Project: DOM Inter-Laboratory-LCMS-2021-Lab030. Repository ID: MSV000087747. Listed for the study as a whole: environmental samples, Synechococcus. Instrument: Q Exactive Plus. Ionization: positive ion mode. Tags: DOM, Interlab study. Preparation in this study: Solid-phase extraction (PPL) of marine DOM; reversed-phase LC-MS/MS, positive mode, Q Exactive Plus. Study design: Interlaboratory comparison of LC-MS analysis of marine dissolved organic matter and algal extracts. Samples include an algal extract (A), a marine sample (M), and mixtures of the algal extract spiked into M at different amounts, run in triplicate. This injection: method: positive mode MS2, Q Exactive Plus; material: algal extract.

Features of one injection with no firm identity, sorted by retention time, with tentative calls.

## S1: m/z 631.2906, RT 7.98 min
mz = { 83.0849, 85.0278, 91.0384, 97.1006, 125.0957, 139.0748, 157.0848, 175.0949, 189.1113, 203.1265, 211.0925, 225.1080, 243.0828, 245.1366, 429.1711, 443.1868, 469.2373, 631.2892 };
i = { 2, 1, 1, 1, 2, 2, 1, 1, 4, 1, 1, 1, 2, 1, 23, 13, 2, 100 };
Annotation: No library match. Tentative formulas, best first: C28H48NaO14+ (score 0.45, explains 96%). Fragments with one fitting formula: 157.0848 C8H13O3+, 139.0748 C8H11O2+, 125.0957 C8H13O+, 91.0384 C3H7O3+, 85.0278 C4H5O2+, 83.0849 C6H11+.

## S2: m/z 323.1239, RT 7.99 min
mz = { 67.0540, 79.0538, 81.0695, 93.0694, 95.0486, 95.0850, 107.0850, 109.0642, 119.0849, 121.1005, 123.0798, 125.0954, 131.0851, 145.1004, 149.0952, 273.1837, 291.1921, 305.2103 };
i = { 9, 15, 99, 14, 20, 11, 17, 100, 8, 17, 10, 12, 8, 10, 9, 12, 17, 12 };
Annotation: Ion C15H24KO5+, likely [M+K]+ of C15H24O5; structure open. This ion alone may not settle the call. (p = 0.87).
Peaks: m/z 149.0952 C10H13O+ | m/z 145.1004 C11H13+ | m/z 131.0851 C10H11+ | m/z 125.0954 C8H13O+ | m/z 123.0798 C8H11O+ | m/z 121.1005 C9H13+ | m/z 119.0849 C9H11+ | m/z 109.0642 C7H9O+ | m/z 107.0850 C8H11+ | m/z 95.0850 C7H11+ | m/z 95.0486 C6H7O+ | m/z 93.0694 C7H9+ | m/z 81.0695 C6H9+ | m/z 79.0538 C6H7+ | m/z 67.0540 C5H7+

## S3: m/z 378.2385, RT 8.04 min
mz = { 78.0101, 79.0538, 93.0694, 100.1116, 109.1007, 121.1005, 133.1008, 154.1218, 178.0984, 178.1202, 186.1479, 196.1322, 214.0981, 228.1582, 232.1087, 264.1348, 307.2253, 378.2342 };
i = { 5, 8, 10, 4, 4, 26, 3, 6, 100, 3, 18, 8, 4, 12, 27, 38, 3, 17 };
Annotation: A weak lead: SPBP 18:2;O2, C18H36NO5P, [M+H]+. This spectrum alone may not be enough to confirm it. (p = 0.53).
Peaks: m/z 378.2342 C18H37NO5P+ (precursor) | m/z 264.1348 C11H23NO4P+ | m/z 232.1087 C10H19NO3P+ | m/z 196.1322 C11H18NO2+ | m/z 186.1479 C10H20NO2+ | m/z 154.1218 C9H16NO+ | m/z 121.1005 C9H13+ | m/z 100.1116 C6H14N+ | m/z 93.0694 C7H9+ | m/z 79.0538 C6H7+

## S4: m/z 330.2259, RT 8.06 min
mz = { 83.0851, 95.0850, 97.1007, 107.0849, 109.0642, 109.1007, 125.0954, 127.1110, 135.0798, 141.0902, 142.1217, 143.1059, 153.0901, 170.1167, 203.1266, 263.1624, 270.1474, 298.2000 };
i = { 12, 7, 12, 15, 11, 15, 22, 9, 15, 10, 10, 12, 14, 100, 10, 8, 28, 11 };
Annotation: Ion formula probably C17H32NO5+. (p = 0.79).
Peaks: m/z 298.2000 C16H28NO4+ loss of CH4O | m/z 263.1624 C16H23O3+ loss of CH9NO2 | m/z 203.1266 C10H19O4+ | m/z 170.1167 C9H16NO2+ | m/z 153.0901 C9H13O2+ | m/z 143.1059 C8H15O2+ | m/z 141.0902 C8H13O2+ | m/z 135.0798 C9H11O+ | m/z 127.1110 C8H15O+ | m/z 125.0954 C8H13O+ | m/z 109.1007 C8H13+ | m/z 109.0642 C7H9O+ | m/z 107.0849 C8H11+ | m/z 97.1007 C7H13+ | m/z 95.0850 C7H11+ | m/z 83.0851 C6H11+

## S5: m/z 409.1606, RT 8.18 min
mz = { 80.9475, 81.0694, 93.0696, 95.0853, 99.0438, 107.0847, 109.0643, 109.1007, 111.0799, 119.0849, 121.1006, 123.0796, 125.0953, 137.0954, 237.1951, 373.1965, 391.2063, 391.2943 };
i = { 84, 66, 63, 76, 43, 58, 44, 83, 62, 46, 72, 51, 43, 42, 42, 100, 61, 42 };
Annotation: Ion formula probably C19H30KO7+. This ion alone may not settle the call. (p = 0.54).
Peaks: m/z 137.0954 C9H13O+ | m/z 125.0953 C8H13O+ | m/z 123.0796 C8H11O+ | m/z 121.1006 C9H13+ | m/z 119.0849 C9H11+ | m/z 111.0799 C7H11O+ | m/z 109.1007 C8H13+ | m/z 109.0643 C7H9O+ | m/z 107.0847 C8H11+ | m/z 99.0438 C5H7O2+ | m/z 95.0853 C7H11+ | m/z 93.0696 C7H9+ | m/z 81.0694 C6H9+

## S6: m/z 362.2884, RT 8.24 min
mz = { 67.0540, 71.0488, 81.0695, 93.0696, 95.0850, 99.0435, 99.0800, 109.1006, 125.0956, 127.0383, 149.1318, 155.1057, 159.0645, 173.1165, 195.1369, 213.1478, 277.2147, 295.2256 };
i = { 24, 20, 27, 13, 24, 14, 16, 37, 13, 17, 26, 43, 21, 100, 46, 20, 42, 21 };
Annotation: Ion C19H40NO5+, likely [M+NH4]+ of C19H36O5; structure open. Class: Fatty Acyls. (p = 0.95).
Peaks: m/z 295.2256 C18H31O3+ loss of CH9NO2 | m/z 277.2147 C18H29O2+ loss of CH11NO3 | m/z 195.1369 C12H19O2+ | m/z 173.1165 C9H17O3+ | m/z 159.0645 C7H11O4+ | m/z 155.1057 C9H15O2+ | m/z 149.1318 C11H17+ | m/z 127.0383 C6H7O3+ | m/z 125.0956 C8H13O+ | m/z 109.1006 C8H13+ | m/z 99.0800 C6H11O+ | m/z 99.0435 C5H7O2+ | m/z 95.0850 C7H11+ | m/z 93.0696 C7H9+ | m/z 81.0695 C6H9+ | m/z 71.0488 C4H7O+ | m/z 67.0540 C5H7+

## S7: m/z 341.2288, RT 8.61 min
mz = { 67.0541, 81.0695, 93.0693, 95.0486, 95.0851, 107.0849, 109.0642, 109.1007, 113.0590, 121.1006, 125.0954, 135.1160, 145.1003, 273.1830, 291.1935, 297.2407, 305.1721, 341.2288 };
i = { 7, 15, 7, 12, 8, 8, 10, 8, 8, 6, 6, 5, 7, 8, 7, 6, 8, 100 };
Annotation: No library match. No formula scored well. Fragments with one fitting formula: 145.1003 C11H13+, 135.1160 C10H15+, 125.0954 C8H13O+, 121.1006 C9H13+, 113.0590 C6H9O2+, 109.1007 C8H13+, 109.0642 C7H9O+, 107.0849 C8H11+, 95.0851 C7H11+, 95.0486 C6H7O+, 93.0693 C7H9+, 81.0695 C6H9+, 67.0541 C5H7+.

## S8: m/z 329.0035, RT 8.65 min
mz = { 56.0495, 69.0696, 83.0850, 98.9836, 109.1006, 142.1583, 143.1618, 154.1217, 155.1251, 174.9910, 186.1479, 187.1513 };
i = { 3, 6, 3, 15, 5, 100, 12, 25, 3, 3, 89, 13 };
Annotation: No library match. No formula scored well. Fragments with one fitting formula: 109.1006 C8H13+, 69.0696 C5H9+.

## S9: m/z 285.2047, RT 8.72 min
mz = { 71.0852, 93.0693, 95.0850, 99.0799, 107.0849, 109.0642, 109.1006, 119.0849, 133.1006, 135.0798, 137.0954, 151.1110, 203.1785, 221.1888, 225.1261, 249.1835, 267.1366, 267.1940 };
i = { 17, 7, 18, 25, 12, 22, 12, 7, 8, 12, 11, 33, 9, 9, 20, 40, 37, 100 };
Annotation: Ion C16H29O4+, likely [M+H]+ of C16H28O4; structure open. (p = 0.78).
Peaks: m/z 267.1940 C16H27O3+ loss of H2O | m/z 249.1835 C16H25O2+ loss of 2 H2O | m/z 221.1888 C15H25O+ loss of CH2O2 + H2O | m/z 203.1785 C15H23+ loss of CH6O4 | m/z 151.1110 C10H15O+ | m/z 137.0954 C9H13O+ | m/z 135.0798 C9H11O+ | m/z 133.1006 C10H13+ | m/z 119.0849 C9H11+ | m/z 109.1006 C8H13+ | m/z 109.0642 C7H9O+ | m/z 107.0849 C8H11+ | m/z 99.0799 C6H11O+ | m/z 95.0850 C7H11+ | m/z 93.0693 C7H9+ | m/z 71.0852 C5H11+

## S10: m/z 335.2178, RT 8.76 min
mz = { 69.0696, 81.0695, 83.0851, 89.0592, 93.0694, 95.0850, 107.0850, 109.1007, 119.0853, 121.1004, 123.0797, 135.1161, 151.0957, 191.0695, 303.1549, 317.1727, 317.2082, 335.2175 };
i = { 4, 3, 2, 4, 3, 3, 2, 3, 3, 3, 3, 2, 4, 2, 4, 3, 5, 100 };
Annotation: Ion formula C18H32NaO4+; adduct and structure open. This ion alone may not settle the call. (p = 0.97).
Peaks: m/z 335.2175 C18H32NaO4+ (precursor) | m/z 151.0957 C6H15O4+ | m/z 135.1161 C10H15+ | m/z 123.0797 C8H11O+ | m/z 121.1004 C9H13+ | m/z 119.0853 C9H11+ | m/z 109.1007 C8H13+ | m/z 107.0850 C8H11+ | m/z 95.0850 C7H11+ | m/z 93.0694 C7H9+ | m/z 83.0851 C6H11+ | m/z 81.0695 C6H9+ | m/z 69.0696 C5H9+

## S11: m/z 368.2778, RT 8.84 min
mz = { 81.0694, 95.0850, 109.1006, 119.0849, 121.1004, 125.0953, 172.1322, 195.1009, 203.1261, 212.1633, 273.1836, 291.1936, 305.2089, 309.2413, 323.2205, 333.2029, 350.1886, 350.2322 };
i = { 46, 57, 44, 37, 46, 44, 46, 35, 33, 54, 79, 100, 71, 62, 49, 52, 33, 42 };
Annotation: Ion formula probably C21H38NO4+. (p = 0.86).
Peaks: m/z 323.2205 C19H31O4+ loss of C2H7N | m/z 309.2413 C19H33O3+ loss of C2H5NO | m/z 305.2089 C19H29O3+ loss of C2H9NO | m/z 291.1936 C18H27O3+ loss of C3H11NO | m/z 273.1836 C18H25O2+ loss of C3H13NO2 | m/z 212.1633 C12H22NO2+ | m/z 203.1261 C10H19O4+ | m/z 195.1009 C11H15O3+ | m/z 172.1322 C9H18NO2+ | m/z 125.0953 C8H13O+ | m/z 121.1004 C9H13+ | m/z 119.0849 C9H11+ | m/z 109.1006 C8H13+ | m/z 95.0850 C7H11+ | m/z 81.0694 C6H9+

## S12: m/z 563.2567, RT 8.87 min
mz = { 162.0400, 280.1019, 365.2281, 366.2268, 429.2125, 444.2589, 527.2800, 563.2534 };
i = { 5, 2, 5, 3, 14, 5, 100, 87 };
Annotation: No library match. Tentative formulas, best first: C23H40ClN6O8+ (score 0.08, explains 100%). Neutral losses: HCl to 527.2800. Fragments with one fitting formula: 162.0400 C6H4N5O+.

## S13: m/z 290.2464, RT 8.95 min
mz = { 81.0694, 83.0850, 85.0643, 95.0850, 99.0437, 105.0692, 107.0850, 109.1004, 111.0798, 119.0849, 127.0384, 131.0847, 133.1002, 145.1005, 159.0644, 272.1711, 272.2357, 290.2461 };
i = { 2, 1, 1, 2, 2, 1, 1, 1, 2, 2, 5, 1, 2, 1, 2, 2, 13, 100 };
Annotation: Ion formula probably C19H32NO+. (p = 0.86).
Peaks: m/z 290.2461 C19H32NO+ (precursor) | m/z 272.2357 C19H30N+ loss of H2O | m/z 145.1005 C11H13+ | m/z 133.1002 C10H13+ | m/z 131.0847 C10H11+ | m/z 119.0849 C9H11+ | m/z 111.0798 C7H11O+ | m/z 109.1004 C8H13+ | m/z 107.0850 C8H11+ | m/z 105.0692 C8H9+ | m/z 95.0850 C7H11+ | m/z 85.0643 C5H9O+ | m/z 83.0850 C6H11+ | m/z 81.0694 C6H9+

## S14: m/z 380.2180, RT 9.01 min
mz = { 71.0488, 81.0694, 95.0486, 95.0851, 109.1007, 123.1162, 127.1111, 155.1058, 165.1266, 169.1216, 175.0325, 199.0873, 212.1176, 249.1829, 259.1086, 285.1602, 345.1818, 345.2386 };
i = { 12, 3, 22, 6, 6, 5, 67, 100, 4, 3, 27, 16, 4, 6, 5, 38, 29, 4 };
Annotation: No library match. No formula scored well. Neutral losses: H2O + NH3 to 345.1818. Fragments with one fitting formula: 155.1058 C9H15O2+, 127.1111 C8H15O+, 109.1007 C8H13+, 95.0851 C7H11+, 95.0486 C6H7O+, 71.0488 C4H7O+.

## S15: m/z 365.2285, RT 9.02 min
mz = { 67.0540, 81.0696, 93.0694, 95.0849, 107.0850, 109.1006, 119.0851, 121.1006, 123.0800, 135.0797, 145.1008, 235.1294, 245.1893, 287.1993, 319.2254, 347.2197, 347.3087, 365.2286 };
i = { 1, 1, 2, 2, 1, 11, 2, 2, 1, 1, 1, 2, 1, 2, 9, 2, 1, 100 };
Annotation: Ion formula probably C19H34NaO5+. This ion alone may not settle the call. (p = 0.64).
Peaks: m/z 365.2286 C19H34NaO5+ (precursor) | m/z 287.1993 C19H27O2+ loss of H7NaO3 | m/z 245.1893 C17H25O+ | m/z 235.1294 C12H20NaO3+ | m/z 145.1008 C11H13+ | m/z 135.0797 C9H11O+ | m/z 123.0800 C8H11O+ | m/z 121.1006 C9H13+ | m/z 119.0851 C9H11+ | m/z 109.1006 C8H13+ | m/z 107.0850 C8H11+ | m/z 95.0849 C7H11+ | m/z 93.0694 C7H9+ | m/z 81.0696 C6H9+ | m/z 67.0540 C5H7+
